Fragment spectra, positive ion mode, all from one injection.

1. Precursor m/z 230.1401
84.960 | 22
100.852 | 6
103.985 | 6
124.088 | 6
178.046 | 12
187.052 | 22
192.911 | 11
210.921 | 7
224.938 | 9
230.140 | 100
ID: Likely inorganic or metal-containing ion. A better scan would help confirm this. Confidence 0.78. RT 279 s.

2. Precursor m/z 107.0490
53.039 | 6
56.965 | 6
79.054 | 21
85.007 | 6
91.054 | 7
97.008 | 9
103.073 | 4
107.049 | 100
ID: Composition C7H7O+; not identified further. Possibly formed in the source. RT 279 s.

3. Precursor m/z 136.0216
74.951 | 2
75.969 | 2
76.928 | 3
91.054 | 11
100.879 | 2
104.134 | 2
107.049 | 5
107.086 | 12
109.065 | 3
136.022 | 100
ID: No confident formula. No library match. RT 280 s.

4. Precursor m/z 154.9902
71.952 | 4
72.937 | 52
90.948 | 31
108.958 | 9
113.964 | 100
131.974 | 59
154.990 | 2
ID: Likely inorganic or metal-containing ion. Confidence 0.80. RT 283 s.

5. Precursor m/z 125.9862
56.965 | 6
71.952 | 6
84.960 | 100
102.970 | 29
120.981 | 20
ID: Reads as calcium adduct ion (CaC3H4NO2+). Confidence 0.65. RT 283 s.

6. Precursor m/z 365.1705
66.013 | 3
82.976 | 4
84.012 | 3
146.982 | 38 = C2H5NaO4P+
164.993 | 4 = C2H7NaO5P+
247.070 | 14 = C8H17NaO5P+
265.082 | 22 = C8H19NaO6P+
336.319 | 3
365.170 | 100 = C14H31NaO7P+ precursor
ID: [M+Na]+ of C14H31O7P, probably bis(2-butoxyethyl) 2-hydroxyethyl phosphate, CCCCOCCOP(=O)(OCCO)OCCOCCCC. Class: Organic phosphoric acids and derivatives. Confidence 0.72. RT 284 s.
Ranked candidates for C14H31O7P [M+Na]+: bis(2-butoxyethyl) 2-hydroxyethyl phosphate, CCCCOCCOP(=O)(OCCO)OCCOCCCC (0.72); other (0.28)

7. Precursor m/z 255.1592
84.960 | 16
109.101 | 20 = C8H13+
139.076 | 12 = C8H11O2+
151.148 | 11 = C11H19+
176.939 | 14
195.138 | 100 = C12H19O2+ (C2H4O2 lost)
204.934 | 14
232.928 | 28
250.939 | 27
255.159 | 14 = C14H23O4+ precursor
ID: Ion C14H23O4+, likely [M+H]+ of C14H22O4; structure open. Confidence 0.90. RT 285 s.

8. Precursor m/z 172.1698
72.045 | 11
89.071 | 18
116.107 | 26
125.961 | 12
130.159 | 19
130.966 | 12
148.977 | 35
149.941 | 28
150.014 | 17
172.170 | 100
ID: Composition C10H22NO+; not identified further. RT 285 s.

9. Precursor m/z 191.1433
57.070 | 37 = C4H9+
105.070 | 9 = C8H9+ (C5H10O lost)
105.963 | 12
107.086 | 11 = C8H11+ (C5H8O lost)
121.102 | 11 = C9H13+ (C4H6O lost)
135.081 | 28 = C9H11O+ (C4H8 lost)
167.950 | 14
167.977 | 10
173.133 | 37 = C13H17+ (H2O lost)
191.143 | 100 = C13H19O+ precursor
ID: Ion C13H19O+, likely [M+H]+ of C13H18O; structure open. Confidence 0.82. RT 290 s.

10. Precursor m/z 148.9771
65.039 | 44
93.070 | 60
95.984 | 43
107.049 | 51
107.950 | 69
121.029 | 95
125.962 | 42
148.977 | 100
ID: Likely inorganic or metal-containing ion. A better scan would help confirm this. Confidence 0.77. RT 291 s.

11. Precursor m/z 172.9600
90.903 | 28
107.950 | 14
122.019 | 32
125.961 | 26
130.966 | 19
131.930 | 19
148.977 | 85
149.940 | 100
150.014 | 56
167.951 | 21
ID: Likely inorganic or metal-containing ion. Confidence 0.80. RT 292 s.

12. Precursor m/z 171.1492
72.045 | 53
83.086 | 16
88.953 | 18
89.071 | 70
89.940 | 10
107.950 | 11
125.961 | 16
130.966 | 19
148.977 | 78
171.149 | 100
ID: Tentative composition C9H19N2O+. RT 293 s.

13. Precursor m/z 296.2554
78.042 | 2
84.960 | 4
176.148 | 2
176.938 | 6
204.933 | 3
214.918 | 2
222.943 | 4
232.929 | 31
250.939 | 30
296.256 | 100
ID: Likely inorganic or metal-containing ion. Confidence 0.80. RT 299 s.

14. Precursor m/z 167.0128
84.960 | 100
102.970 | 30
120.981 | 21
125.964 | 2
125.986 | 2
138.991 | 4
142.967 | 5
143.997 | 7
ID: Likely inorganic or metal-containing ion. Confidence 0.80. RT 299 s.

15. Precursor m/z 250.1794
57.070 | 14 = C4H9+
84.960 | 12
135.000 | 6
194.117 | 39 = C11H16NO2+ (C4H8 lost)
208.111 | 7
221.939 | 8
226.954 | 7
250.180 | 100 = C15H24NO2+ precursor
ID: Tentative composition C15H24NO2+. Confidence 0.66. RT 299 s.
Ranked candidates for C15H25NO3 [M+H-H2O]+: Butaxamine, COc1ccc(OC)c(C(O)C(C)NC(C)(C)C)c1 (0.18); other (0.82)

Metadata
MS platform: Q Exactive
Run type: standard
Method: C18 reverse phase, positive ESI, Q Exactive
Title: ONR Primary Bile acids
Tags: GNPS, Metabolomics, Bile acids
Repository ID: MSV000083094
